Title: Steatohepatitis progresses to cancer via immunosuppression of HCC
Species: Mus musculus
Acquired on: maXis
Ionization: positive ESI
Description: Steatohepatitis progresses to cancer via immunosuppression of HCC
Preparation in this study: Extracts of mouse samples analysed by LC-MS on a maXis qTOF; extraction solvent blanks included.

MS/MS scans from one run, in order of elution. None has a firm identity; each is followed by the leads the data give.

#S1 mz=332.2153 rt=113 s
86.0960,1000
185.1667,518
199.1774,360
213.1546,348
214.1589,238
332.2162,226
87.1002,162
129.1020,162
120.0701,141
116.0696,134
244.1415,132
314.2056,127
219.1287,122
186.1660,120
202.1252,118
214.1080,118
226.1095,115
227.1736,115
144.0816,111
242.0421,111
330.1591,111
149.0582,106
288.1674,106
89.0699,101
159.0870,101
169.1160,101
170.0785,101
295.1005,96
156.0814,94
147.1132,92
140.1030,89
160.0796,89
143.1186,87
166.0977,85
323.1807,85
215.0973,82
C15H30N3O5+; most likely C15H29N3O5 as [M+H]+. No structure assigned. Likely class: Polypeptides. A better scan would help confirm this.
Fragment ions: 86.0960 C5H12N+; 89.0699 C3H9N2O+; 116.0696 C5H10NO2+; 129.1020 C6H13N2O+; 149.0582 C9H9O2+; 170.0785 C8H12NO3+; 199.1774 C11H23N2O+; 227.1736 C12H23N2O2+; 244.1415 C14H18N3O+ (CH12O4 lost); 314.2056 C15H28N3O4+ (H2O lost); 332.2162 precursor
Ranked candidates for C15H29N3O5 [M+H]+: Ile-Val-Thr, CCC(C)C(N)C(=O)NC(C(=O)NC(C(=O)O)C(C)O)C(C)C: 0.24; Leu-Val-Thr, CC(C)CC(N)C(=O)NC(C(=O)NC(C(=O)O)C(C)O)C(C)C: 0.19; not listed: 0.57

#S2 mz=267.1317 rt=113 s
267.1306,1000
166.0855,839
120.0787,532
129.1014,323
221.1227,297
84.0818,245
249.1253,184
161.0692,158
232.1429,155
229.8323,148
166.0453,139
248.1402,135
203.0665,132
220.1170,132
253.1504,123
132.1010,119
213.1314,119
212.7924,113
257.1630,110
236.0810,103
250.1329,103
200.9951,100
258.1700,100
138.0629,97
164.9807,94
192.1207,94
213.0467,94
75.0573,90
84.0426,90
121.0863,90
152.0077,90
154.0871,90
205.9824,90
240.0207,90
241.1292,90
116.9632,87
Tentative composition C13H19N2O4+. A better scan would help confirm this.

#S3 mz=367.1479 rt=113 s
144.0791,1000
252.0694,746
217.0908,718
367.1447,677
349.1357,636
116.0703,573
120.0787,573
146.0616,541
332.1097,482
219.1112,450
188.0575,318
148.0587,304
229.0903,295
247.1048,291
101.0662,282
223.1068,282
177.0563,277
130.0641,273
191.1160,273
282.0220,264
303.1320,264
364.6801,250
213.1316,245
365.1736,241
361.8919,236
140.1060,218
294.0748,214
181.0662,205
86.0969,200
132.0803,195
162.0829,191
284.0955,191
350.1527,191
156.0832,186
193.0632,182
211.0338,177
C17H23N2O7+; most likely C17H22N2O7 as [M+H]+. No structure assigned. A better scan would help confirm this.
Fragment ions: 86.0969 C5H12N+; 116.0703 C5H10NO2+; 120.0787 C8H10N+; 130.0641 C9H8N+; 132.0803 C9H10N+; 140.1060 C8H14NO+; 144.0791 C10H10N+; 148.0587 C5H10NO4+; 191.1160 C11H15N2O+; 193.0632 C14H9O+; 211.0338 C8H7N2O5+; 219.1112 C12H15N2O2+; 223.1068 C11H15N2O3+; 247.1048 C13H15N2O3+; 303.1320 C16H19N2O4+ (CH2O2 + H2O lost); 332.1097 C17H18NO6+ (H2O + NH3 lost); 349.1357 C17H21N2O6+ (H2O lost); 367.1447 precursor
Ranked candidates for C17H22N2O7 [M+H]+: 1-beta-D-Glucopyranosyl-L-tryptophan, NC(Cc1cn(C2OC(CO)C(O)C(O)C2O)c2ccccc12)C(=O)O: 0.30; not listed: 0.70

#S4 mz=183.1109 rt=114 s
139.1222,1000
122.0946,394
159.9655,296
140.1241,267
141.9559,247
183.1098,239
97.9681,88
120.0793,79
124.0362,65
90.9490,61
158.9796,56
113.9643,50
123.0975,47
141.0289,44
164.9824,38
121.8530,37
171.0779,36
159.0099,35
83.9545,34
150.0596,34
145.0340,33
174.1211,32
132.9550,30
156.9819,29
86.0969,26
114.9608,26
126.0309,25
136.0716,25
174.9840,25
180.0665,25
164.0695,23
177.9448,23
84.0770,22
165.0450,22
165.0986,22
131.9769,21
Tentative composition C9H15N2O2+. A better scan would help confirm this.
Fragment ions: 120.0793 C8H10N+ (CH5NO2 lost); 122.0946 C8H12N+ (CH3NO2 lost); 139.1222 C8H15N2+ (CO2 lost); 183.1098 precursor
Ranked candidates for C9H14N2O2 [M+H]+: AR-R17779, O=C1NCC2(CN3CCC2CC3)O1: 0.24; not listed: 0.76

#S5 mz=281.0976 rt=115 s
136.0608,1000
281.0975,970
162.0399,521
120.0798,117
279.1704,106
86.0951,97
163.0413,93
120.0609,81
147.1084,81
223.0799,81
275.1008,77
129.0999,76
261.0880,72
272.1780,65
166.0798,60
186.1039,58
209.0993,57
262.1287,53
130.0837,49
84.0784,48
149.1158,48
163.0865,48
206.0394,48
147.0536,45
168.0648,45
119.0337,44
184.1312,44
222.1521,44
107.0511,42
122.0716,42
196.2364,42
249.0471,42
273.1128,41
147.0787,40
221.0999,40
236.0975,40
C10H13N6O4+; most likely C10H12N6O4 as [M+H]+. No structure assigned.
Fragment ions: 147.0536 C8H7N2O+; 162.0399 C6H4N5O+; 223.0799 C9H11N4O3+ (CH2N2O lost); 281.0975 precursor

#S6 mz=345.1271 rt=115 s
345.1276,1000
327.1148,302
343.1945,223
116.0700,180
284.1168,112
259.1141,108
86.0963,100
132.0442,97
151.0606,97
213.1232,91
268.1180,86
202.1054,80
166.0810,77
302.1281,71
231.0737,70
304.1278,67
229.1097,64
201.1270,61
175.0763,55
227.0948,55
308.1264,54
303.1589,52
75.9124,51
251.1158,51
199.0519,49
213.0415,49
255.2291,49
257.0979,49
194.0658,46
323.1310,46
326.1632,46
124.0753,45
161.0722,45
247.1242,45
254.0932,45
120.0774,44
Neutral losses: H2O to 327.1148. Low-mass fragments fit 116.0700 C5H10NO2+, 86.0963 C5H12N+. Commonly read as 86.0963 (leucine or isoleucine immonium), though other structures fit. Formula: undetermined. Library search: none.

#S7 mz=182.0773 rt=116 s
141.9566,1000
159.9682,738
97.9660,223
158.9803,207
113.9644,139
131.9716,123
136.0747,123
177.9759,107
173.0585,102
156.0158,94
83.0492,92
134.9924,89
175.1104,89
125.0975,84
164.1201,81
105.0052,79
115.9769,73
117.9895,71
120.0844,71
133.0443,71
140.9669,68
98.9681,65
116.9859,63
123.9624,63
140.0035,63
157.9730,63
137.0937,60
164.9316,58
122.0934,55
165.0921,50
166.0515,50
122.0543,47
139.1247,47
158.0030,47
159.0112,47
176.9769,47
Likely inorganic or metal-containing ion.

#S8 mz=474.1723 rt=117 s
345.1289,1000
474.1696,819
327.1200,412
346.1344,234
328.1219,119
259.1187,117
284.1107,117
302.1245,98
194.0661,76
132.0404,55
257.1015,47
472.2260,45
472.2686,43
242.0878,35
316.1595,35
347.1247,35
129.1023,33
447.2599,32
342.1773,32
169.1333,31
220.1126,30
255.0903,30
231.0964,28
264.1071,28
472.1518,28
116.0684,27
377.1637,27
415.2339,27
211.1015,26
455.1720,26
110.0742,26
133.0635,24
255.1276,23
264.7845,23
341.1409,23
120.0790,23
Likely Folinic acid, Nc1nc(=O)c2c([nH]1)NCC(CNc1ccc(C(=O)NC(CCC(=O)O)C(=O)O)cc1)N2C=O (C20H23N7O7, [M+H]+). Likely class: Carboxylic acids and derivatives.
Fragment ions: 194.0661 C7H8N5O2+; 345.1289 C15H17N6O4+; 474.1696 precursor
Ranked candidates for C20H23N7O7 [M+H]+: Folinic acid, Nc1nc(=O)c2c([nH]1)NCC(CNc1ccc(C(=O)NC(CCC(=O)O)C(=O)O)cc1)N2C=O: 0.72; CN1C(=O)c2nc(N)nc(=O)n2CC1CNc1ccc(C(=O)NC(CCC(=O)O)C(=O)O)cc1: 0.05; 10-Formyltetrahydrofolate, Nc1nc2c(c(=O)[nH]1)NC(CN(C=O)c1ccc(C(=O)NC(CCC(=O)O)C(=O)O)cc1)CN2: 0.03; not listed: 0.20

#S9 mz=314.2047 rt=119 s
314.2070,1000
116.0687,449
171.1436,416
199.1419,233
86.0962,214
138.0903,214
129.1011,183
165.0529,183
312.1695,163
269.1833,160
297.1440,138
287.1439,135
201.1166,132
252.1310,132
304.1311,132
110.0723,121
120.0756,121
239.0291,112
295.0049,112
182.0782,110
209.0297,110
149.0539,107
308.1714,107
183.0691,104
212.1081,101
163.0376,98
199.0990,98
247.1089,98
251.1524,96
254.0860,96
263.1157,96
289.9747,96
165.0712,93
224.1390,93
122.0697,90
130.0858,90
C15H28N3O4+; most likely C15H27N3O4 as [M+H]+. No structure assigned. A better scan would help confirm this.
Fragment ions: 86.0962 C5H12N+; 116.0687 C5H10NO2+; 120.0756 C3H10N3O2+; 122.0697 C6H8N3+; 129.1011 C6H13N2O+; 130.0858 C6H12NO2+; 138.0903 C8H12NO+; 149.0539 C4H9N2O4+; 163.0376 C9H7O3+; 165.0529 C9H9O3+; 182.0782 C9H12NO3+; 199.1419 C10H19N2O2+; 252.1310 C12H18N3O3+ (C3H10O lost); 269.1833 C14H25N2O3+ (CH3NO lost); 314.2070 precursor

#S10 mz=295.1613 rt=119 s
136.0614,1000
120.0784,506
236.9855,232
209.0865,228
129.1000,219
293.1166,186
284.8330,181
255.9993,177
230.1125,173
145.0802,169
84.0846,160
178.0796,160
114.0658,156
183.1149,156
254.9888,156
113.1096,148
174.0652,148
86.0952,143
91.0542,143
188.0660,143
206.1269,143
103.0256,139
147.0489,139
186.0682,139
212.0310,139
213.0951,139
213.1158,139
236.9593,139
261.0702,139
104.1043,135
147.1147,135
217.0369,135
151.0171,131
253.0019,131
Low-mass fragments fit 91.0542 C7H7+, 86.0952 C5H12N+. Formula: undetermined. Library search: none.

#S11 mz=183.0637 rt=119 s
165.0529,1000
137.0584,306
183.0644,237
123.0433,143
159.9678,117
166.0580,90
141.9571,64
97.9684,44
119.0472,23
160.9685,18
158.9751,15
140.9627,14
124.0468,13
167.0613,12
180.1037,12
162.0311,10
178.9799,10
Tentatively 3,5-Dihydroxyphenylpropionoic acid, O=C(O)CCc1cc(O)cc(O)c1 (C9H10O4, [M+H]+).
Fragment ions: 123.0433 C7H7O2+ (C2H4O2 lost); 137.0584 C8H9O2+ (CH2O2 lost); 165.0529 C9H9O3+ (H2O lost); 183.0644 precursor
Ranked candidates for C9H10O4 [M+H]+: 3,5-Dihydroxyphenylpropionoic acid, O=C(O)CCc1cc(O)cc(O)c1: 0.61; not listed: 0.39

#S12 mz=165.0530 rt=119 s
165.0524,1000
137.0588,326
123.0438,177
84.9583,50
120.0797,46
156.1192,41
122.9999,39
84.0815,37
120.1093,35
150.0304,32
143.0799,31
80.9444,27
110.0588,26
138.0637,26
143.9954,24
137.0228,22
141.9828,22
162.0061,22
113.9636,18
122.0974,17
Formula: undetermined. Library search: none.

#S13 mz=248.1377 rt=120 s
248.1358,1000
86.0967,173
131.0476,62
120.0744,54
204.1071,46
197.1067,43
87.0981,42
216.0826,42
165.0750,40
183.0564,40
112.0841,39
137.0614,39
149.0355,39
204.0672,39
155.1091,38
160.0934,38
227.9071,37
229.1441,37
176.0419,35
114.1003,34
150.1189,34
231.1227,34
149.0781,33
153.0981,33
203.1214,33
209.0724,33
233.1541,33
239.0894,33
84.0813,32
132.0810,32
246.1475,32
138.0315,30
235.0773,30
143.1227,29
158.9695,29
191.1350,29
Low-mass fragments fit 114.1003 C5H12N3+, 86.0967 C5H12N+, 84.0813 C5H10N+. Commonly read as 86.0967 (leucine or isoleucine immonium), 84.0813 (lysine or pipecolate immonium), though other structures fit. Formula: undetermined. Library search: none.

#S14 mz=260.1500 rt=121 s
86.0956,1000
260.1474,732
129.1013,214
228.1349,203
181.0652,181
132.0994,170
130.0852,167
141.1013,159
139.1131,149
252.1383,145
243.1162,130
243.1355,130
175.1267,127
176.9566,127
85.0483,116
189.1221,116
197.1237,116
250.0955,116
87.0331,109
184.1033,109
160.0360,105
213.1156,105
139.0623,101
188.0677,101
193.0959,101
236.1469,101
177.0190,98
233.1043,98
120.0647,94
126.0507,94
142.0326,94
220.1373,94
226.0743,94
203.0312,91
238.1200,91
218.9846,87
Low-mass fragments fit 120.0647 C4H10NO3+, 86.0956 C5H12N+. Commonly read as 86.0956 (leucine or isoleucine immonium), though other structures fit. Candidate ion formulas, none certain: C12H22NO5+, score 0.09. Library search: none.

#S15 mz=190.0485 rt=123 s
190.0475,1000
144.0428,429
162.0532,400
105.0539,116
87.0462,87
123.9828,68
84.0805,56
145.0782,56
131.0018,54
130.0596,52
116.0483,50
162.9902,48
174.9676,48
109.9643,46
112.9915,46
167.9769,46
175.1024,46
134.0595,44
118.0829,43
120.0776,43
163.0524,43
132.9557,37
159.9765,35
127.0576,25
C10H8NO3+; most likely C10H7NO3 as [M+H]+. No structure assigned.
Fragment ions: 116.0483 C8H6N+ (C2H2O3 lost); 134.0595 C8H8NO+ (C2O2 lost); 144.0428 C9H6NO+ (CH2O2 lost); 162.0532 C9H8NO2+ (CO lost); 190.0475 precursor
Ranked candidates for C10H7NO3 [M+H]+: 8-hydroxy-2-quinolinecarboxylic acid, O=C(O)c1ccc2cccc(O)c2n1: 0.11; Kynurenic acid, O=C(O)c1cc(=O)c2ccccc2[nH]1: 0.05; not listed: 0.84

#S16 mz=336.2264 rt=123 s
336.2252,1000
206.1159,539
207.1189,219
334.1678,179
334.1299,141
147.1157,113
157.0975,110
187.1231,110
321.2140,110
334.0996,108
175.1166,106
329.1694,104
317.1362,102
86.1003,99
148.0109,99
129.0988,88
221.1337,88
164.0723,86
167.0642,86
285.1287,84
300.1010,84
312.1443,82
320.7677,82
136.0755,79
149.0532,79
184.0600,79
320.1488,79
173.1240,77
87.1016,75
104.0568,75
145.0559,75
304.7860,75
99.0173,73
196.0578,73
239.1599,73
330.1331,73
Ion formula C18H30N3O3+; adduct and structure open. A better scan would help confirm this.
